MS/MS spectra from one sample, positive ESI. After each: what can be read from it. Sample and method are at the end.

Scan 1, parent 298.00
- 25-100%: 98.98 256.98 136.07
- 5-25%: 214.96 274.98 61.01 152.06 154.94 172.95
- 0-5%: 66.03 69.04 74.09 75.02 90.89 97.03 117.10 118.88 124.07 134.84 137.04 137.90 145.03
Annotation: Reads as inorganic or metal-containing ion. Confidence 0.80. The spectrum may be mixed. tR 3.2 min.

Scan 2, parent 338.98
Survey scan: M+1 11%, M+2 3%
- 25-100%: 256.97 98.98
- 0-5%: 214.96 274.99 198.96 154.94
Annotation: Reads as inorganic or metal-containing ion. Confidence 0.80. tR 3.3 min.

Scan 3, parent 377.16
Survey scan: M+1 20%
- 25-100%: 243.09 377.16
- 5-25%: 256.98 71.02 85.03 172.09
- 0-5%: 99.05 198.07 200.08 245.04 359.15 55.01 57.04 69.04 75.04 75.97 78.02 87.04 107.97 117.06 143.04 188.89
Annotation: Ion formula probably C21H21N4O3+. Confidence 0.53. tR 3.3 min.

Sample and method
Organism: Homo sapiens
Mass spectrometer: ABI Sciex 6600 TripleTOF
Preparation in this study: Cells extracted with acetonitrile:methanol:water 2:2:1 with labeled internal standards, homogenized, sonicated, dried, reconstituted in 50% acetonitrile; HILIC (BEH Amide) UPLC with TripleTOF 6600 IDA, positive mode.
This injection: material: breast cancer cells; strain: MCF-7; genotype: wild type; chromatography: Reversed phase; ACQUITY UPLC BEH Amide (100 x 2.1mm,1.7um)
Dataset: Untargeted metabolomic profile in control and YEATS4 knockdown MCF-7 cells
